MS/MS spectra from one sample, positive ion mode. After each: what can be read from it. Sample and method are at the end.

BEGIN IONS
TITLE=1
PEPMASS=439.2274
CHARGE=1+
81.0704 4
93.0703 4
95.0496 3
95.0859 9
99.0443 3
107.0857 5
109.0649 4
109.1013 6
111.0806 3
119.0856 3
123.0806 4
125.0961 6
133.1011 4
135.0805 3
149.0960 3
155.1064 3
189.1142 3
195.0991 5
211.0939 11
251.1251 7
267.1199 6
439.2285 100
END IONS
C21H36NaO8+; most likely C21H36O8 as [M+Na]+. No structure assigned. This scan alone may not settle the call. Confidence 0.77. tR 4.3 min.
Annotated peaks: 439.2285 = C21H36NaO8+ precursor | 267.1199 = C12H20NaO5+ | 251.1251 = C12H20NaO4+ | 211.0939 = C9H16NaO4+ | 195.0991 = C9H16NaO3+ | 155.1064 = C9H15O2+ | 119.0856 = C9H11+ | 111.0806 = C7H11O+ | 109.1013 = C8H13+ | 109.0649 = C7H9O+ | 107.0857 = C8H11+ | 99.0443 = C5H7O2+ | 95.0859 = C7H11+ | 95.0496 = C6H7O+ | 93.0703 = C7H9+ | 81.0704 = C6H9+

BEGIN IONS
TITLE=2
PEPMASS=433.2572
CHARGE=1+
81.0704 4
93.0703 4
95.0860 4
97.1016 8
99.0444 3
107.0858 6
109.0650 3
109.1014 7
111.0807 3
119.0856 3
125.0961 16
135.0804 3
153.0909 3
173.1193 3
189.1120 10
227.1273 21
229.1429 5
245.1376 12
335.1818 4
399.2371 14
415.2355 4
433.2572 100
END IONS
Fragments with one fitting formula: 119.0856 C9H11+, 111.0807 C7H11O+, 109.1014 C8H13+, 109.0650 C7H9O+, 107.0858 C8H11+, 99.0444 C5H7O2+, 97.1016 C7H13+, 95.0860 C7H11+, 93.0703 C7H9+, 81.0704 C6H9+. No confident formula. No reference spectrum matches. tR 4.5 min.

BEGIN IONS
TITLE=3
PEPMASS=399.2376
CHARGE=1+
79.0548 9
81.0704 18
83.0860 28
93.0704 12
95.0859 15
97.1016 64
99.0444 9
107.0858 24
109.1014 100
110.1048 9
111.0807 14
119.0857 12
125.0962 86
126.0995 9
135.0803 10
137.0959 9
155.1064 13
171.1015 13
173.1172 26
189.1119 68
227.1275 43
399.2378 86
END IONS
C21H35O7+; most likely C21H34O7 as [M+H]+. No structure assigned. Confidence 0.72. tR 4.3 min.
Annotated peaks: 399.2378 = C21H35O7+ precursor | 227.1275 = C12H19O4+ | 189.1119 = C9H17O4+ | 173.1172 = C9H17O3+ | 171.1015 = C9H15O3+ | 155.1064 = C9H15O2+ | 137.0959 = C9H13O+ | 119.0857 = C9H11+ | 111.0807 = C7H11O+ | 109.1014 = C8H13+ | 107.0858 = C8H11+ | 99.0444 = C5H7O2+ | 97.1016 = C7H13+ | 95.0859 = C7H11+ | 93.0704 = C7H9+ | 83.0860 = C6H11+ | 81.0704 = C6H9+ | 79.0548 = C6H7+

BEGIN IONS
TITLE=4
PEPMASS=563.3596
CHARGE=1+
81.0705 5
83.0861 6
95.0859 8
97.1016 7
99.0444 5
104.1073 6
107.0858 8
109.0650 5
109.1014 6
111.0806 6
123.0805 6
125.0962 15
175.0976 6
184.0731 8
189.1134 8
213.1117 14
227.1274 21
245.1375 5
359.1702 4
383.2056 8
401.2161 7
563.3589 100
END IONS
Fragments with one fitting formula: 111.0806 C7H11O+, 109.1014 C8H13+, 109.0650 C7H9O+, 107.0858 C8H11+, 104.1073 C5H14NO+, 99.0444 C5H7O2+, 97.1016 C7H13+, 95.0859 C7H11+, 83.0861 C6H11+, 81.0705 C6H9+. Possible markers: 104.1073 (choline). No confident formula. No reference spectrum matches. tR 4.3 min.

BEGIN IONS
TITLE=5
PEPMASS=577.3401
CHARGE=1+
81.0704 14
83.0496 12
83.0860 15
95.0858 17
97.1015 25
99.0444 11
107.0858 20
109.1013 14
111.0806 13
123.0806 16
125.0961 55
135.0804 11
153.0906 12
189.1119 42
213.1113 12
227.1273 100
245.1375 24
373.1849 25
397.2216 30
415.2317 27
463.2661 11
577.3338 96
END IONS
Fragments with one fitting formula: 111.0806 C7H11O+, 109.1013 C8H13+, 107.0858 C8H11+, 99.0444 C5H7O2+, 97.1015 C7H13+, 95.0858 C7H11+, 83.0860 C6H11+, 83.0496 C5H7O+, 81.0704 C6H9+. Formula candidates: C29H53O9S+ (score 0.27, explains 96%). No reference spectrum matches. tR 4.5 min.

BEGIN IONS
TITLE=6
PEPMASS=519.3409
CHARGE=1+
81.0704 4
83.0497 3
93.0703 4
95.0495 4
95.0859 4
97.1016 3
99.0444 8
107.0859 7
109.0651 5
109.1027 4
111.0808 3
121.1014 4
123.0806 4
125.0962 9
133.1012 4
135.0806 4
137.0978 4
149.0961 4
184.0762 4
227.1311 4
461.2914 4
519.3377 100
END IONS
Formula candidates: C29H47N2O6+ (score 0.56, explains 91%). Assuming C29H47N2O6+: fragment formulas: 461.2914 C27H41O6+, 184.0762 C12H10NO+, 111.0808 C7H11O+, 109.0651 C7H9O+, 107.0859 C8H11+, 99.0444 C5H7O2+, 97.1016 C7H13+, 95.0859 C7H11+, 95.0495 C6H7O+, 93.0703 C7H9+, 83.0497 C5H7O+, 81.0704 C6H9+. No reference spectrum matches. tR 4.3 min.

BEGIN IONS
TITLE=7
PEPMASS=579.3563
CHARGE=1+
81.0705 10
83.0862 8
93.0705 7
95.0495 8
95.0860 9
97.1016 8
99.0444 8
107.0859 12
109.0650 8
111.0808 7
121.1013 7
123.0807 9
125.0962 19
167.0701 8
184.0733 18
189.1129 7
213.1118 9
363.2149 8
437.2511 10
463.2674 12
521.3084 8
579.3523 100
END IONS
Fragments with one fitting formula: 111.0808 C7H11O+, 109.0650 C7H9O+, 107.0859 C8H11+, 99.0444 C5H7O2+, 97.1016 C7H13+, 95.0860 C7H11+, 95.0495 C6H7O+, 93.0705 C7H9+, 83.0862 C6H11+, 81.0705 C6H9+. Formula candidates: C30H51N4O5S+ (score 0.20, explains 95%). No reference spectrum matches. tR 4.4 min.

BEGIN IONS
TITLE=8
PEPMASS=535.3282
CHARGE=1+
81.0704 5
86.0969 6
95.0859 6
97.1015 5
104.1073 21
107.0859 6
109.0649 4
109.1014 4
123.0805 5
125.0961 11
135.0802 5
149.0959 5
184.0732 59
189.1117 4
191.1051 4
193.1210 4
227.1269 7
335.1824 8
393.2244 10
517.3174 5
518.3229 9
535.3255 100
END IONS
Fragments with one fitting formula: 109.1014 C8H13+, 109.0649 C7H9O+, 107.0859 C8H11+, 104.1073 C5H14NO+, 97.1015 C7H13+, 95.0859 C7H11+, 86.0969 C5H12N+, 81.0704 C6H9+. Possible markers: 104.1073 (choline). Formula candidates: C31H43N4O4+ (score 0.16, explains 94%). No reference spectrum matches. tR 4.5 min.

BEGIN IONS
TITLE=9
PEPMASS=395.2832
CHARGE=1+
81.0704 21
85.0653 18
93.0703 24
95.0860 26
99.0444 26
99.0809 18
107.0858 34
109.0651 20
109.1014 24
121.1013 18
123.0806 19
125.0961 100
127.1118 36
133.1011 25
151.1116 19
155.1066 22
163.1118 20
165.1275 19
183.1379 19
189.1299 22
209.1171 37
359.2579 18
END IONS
Fragments with one fitting formula: 165.1275 C11H17O+, 127.1118 C8H15O+, 109.1014 C8H13+, 109.0651 C7H9O+, 107.0858 C8H11+, 99.0809 C6H11O+, 99.0444 C5H7O2+, 95.0860 C7H11+, 93.0703 C7H9+, 85.0653 C5H9O+, 81.0704 C6H9+. Formula candidates: C20H43O5S+ (score 0.22, explains 100%). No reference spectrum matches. tR 4.3 min.

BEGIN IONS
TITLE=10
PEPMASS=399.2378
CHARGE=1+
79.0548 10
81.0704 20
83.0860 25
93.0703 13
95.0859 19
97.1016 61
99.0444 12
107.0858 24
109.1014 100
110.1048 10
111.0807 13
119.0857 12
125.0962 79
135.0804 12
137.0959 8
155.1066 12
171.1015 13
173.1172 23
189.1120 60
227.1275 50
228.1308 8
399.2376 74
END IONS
C21H35O7+; most likely C21H34O7 as [M+H]+. No structure assigned. Confidence 0.72. tR 4.4 min.
Annotated peaks: 399.2376 = C21H35O7+ precursor | 227.1275 = C12H19O4+ | 189.1120 = C9H17O4+ | 173.1172 = C9H17O3+ | 171.1015 = C9H15O3+ | 155.1066 = C9H15O2+ | 137.0959 = C9H13O+ | 119.0857 = C9H11+ | 111.0807 = C7H11O+ | 109.1014 = C8H13+ | 107.0858 = C8H11+ | 99.0444 = C5H7O2+ | 97.1016 = C7H13+ | 95.0859 = C7H11+ | 93.0703 = C7H9+ | 83.0860 = C6H11+ | 81.0704 = C6H9+ | 79.0548 = C6H7+

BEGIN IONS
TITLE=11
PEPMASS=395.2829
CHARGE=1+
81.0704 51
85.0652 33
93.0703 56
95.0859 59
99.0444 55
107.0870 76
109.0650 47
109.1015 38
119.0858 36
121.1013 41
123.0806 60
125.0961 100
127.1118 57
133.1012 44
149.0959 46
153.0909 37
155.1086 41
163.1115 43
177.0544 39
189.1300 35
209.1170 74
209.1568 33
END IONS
Fragments with one fitting formula: 127.1118 C8H15O+, 119.0858 C9H11+, 109.1015 C8H13+, 109.0650 C7H9O+, 99.0444 C5H7O2+, 95.0859 C7H11+, 93.0703 C7H9+, 85.0652 C5H9O+, 81.0704 C6H9+. No confident formula. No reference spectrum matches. tR 4.4 min.

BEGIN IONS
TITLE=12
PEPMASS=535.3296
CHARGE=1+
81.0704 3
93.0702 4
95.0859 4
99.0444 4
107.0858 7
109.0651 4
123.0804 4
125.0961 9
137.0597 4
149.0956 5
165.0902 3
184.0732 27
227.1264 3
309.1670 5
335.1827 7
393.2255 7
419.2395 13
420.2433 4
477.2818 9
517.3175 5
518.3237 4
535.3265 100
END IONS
Fragments with one fitting formula: 109.0651 C7H9O+, 107.0858 C8H11+, 99.0444 C5H7O2+, 95.0859 C7H11+, 93.0702 C7H9+, 81.0704 C6H9+. No confident formula. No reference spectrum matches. tR 4.2 min.

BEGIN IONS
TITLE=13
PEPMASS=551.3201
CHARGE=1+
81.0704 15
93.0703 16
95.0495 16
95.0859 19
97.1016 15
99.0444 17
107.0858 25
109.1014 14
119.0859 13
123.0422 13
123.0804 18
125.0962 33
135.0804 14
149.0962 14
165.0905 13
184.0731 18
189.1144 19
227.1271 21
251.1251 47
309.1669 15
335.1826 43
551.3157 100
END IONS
Fragments with one fitting formula: 119.0859 C9H11+, 109.1014 C8H13+, 107.0858 C8H11+, 99.0444 C5H7O2+, 97.1016 C7H13+, 95.0859 C7H11+, 95.0495 C6H7O+, 93.0703 C7H9+, 81.0704 C6H9+. No confident formula. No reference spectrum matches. tR 4.4 min.

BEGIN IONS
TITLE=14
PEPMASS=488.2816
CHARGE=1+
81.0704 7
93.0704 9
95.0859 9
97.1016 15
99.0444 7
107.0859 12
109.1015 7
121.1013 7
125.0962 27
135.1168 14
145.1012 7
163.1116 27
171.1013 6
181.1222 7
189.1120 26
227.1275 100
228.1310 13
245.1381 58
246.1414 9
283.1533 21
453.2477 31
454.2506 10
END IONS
Fragments with one fitting formula: 145.1012 C11H13+, 135.1168 C10H15+, 109.1015 C8H13+, 107.0859 C8H11+, 99.0444 C5H7O2+, 97.1016 C7H13+, 95.0859 C7H11+, 93.0704 C7H9+, 81.0704 C6H9+. No confident formula. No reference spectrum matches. tR 4.4 min.

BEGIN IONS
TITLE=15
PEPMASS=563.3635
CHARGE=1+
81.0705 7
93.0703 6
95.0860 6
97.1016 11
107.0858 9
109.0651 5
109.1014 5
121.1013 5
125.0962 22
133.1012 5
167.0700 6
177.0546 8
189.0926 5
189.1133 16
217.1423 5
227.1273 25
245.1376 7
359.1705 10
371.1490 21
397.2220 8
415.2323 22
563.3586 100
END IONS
Fragments with one fitting formula: 109.1014 C8H13+, 109.0651 C7H9O+, 107.0858 C8H11+, 97.1016 C7H13+, 95.0860 C7H11+, 93.0703 C7H9+, 81.0705 C6H9+. No confident formula. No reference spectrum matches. tR 4.4 min.

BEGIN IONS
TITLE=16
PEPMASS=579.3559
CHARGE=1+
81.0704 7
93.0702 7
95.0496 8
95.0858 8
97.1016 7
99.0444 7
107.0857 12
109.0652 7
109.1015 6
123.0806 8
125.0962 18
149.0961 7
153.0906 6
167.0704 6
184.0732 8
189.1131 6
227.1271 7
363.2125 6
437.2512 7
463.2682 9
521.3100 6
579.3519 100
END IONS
Fragments with one fitting formula: 109.1015 C8H13+, 109.0652 C7H9O+, 107.0857 C8H11+, 99.0444 C5H7O2+, 97.1016 C7H13+, 95.0858 C7H11+, 95.0496 C6H7O+, 93.0702 C7H9+, 81.0704 C6H9+. No confident formula. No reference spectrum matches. tR 4.3 min.

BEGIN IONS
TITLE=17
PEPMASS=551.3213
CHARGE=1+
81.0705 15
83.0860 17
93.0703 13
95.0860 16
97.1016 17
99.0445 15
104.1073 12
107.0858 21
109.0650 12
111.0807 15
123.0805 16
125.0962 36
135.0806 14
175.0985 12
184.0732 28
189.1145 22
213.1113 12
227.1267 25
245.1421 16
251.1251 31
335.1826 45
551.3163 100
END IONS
Fragments with one fitting formula: 111.0807 C7H11O+, 109.0650 C7H9O+, 107.0858 C8H11+, 104.1073 C5H14NO+, 99.0445 C5H7O2+, 97.1016 C7H13+, 95.0860 C7H11+, 93.0703 C7H9+, 83.0860 C6H11+, 81.0705 C6H9+. Possible markers: 104.1073 (choline). Formula candidates: C31H43N4O5+ (score 0.13, explains 100%). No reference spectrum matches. tR 4.3 min.

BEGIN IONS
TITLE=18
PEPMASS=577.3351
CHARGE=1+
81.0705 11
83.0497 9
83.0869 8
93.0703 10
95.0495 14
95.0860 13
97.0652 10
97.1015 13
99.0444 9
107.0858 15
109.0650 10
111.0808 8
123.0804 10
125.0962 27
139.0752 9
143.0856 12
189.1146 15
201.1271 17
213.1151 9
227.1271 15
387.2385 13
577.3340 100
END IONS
Fragments with one fitting formula: 143.0856 C11H11+, 111.0808 C7H11O+, 109.0650 C7H9O+, 107.0858 C8H11+, 99.0444 C5H7O2+, 97.1015 C7H13+, 97.0652 C6H9O+, 95.0860 C7H11+, 95.0495 C6H7O+, 93.0703 C7H9+, 83.0497 C5H7O+, 81.0705 C6H9+. No confident formula. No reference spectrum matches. tR 4.3 min.

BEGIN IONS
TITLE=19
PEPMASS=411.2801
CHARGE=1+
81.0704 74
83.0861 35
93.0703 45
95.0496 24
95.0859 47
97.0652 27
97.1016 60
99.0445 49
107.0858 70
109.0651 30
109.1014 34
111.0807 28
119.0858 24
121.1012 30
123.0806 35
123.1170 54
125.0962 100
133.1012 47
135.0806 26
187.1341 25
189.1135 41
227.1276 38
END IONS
Fragments with one fitting formula: 123.1170 C9H15+, 119.0858 C9H11+, 111.0807 C7H11O+, 109.1014 C8H13+, 109.0651 C7H9O+, 107.0858 C8H11+, 99.0445 C5H7O2+, 97.1016 C7H13+, 97.0652 C6H9O+, 95.0859 C7H11+, 95.0496 C6H7O+, 93.0703 C7H9+, 83.0861 C6H11+, 81.0704 C6H9+. No confident formula. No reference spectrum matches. tR 4.4 min.

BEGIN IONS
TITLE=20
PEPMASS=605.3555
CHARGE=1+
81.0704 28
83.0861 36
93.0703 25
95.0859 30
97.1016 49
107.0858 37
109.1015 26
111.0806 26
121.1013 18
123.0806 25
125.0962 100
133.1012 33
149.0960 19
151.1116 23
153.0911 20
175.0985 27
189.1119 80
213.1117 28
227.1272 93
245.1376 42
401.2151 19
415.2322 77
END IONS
C30H53O12+; most likely C30H52O12 as [M+H]+. No structure assigned. Confidence 0.81. tR 4.5 min.
Annotated peaks: 415.2322 = C21H35O8+ | 401.2151 = C20H33O8+ | 245.1376 = C12H21O5+ | 227.1272 = C12H19O4+ | 213.1117 = C11H17O4+ | 189.1119 = C9H17O4+ | 151.1116 = C10H15O+ | 111.0806 = C7H11O+ | 109.1015 = C8H13+ | 107.0858 = C8H11+ | 97.1016 = C7H13+ | 95.0859 = C7H11+ | 93.0703 = C7H9+ | 83.0861 = C6H11+ | 81.0704 = C6H9+

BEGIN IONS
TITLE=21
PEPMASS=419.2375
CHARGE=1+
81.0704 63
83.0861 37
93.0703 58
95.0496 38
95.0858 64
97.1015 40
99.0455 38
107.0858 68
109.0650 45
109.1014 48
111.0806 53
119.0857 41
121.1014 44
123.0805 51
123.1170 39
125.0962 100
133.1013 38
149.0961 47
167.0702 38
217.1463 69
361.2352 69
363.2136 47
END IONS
Fragments with one fitting formula: 123.1170 C9H15+, 119.0857 C9H11+, 111.0806 C7H11O+, 109.1014 C8H13+, 109.0650 C7H9O+, 107.0858 C8H11+, 97.1015 C7H13+, 95.0858 C7H11+, 95.0496 C6H7O+, 93.0703 C7H9+, 83.0861 C6H11+, 81.0704 C6H9+. Formula candidates: C19H35N2O8+ (score 0.32, explains 96%). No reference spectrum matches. tR 4.2 min.

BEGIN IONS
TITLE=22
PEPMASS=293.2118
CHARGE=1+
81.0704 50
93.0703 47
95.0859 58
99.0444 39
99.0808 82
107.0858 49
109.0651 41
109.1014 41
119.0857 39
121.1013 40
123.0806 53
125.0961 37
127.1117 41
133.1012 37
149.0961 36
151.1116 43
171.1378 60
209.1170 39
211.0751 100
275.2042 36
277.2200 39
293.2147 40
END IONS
Composition C18H29O3+; not identified further. Confidence 0.94. tR 4.3 min.
Annotated peaks: 209.1170 = C12H17O3+ (C6H12 lost) | 171.1378 = C10H19O2+ | 151.1116 = C10H15O+ | 127.1117 = C8H15O+ | 119.0857 = C9H11+ | 109.1014 = C8H13+ | 109.0651 = C7H9O+ | 107.0858 = C8H11+ | 99.0808 = C6H11O+ | 99.0444 = C5H7O2+ | 95.0859 = C7H11+ | 93.0703 = C7H9+ | 81.0704 = C6H9+

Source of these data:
Listed for the study as a whole: Homo sapiens, environmental samples
MS platform: Orbitrap (Q-Exactive)
Study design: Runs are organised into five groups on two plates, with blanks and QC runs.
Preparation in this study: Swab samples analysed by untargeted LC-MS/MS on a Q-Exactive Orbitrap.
Material: swab
Repository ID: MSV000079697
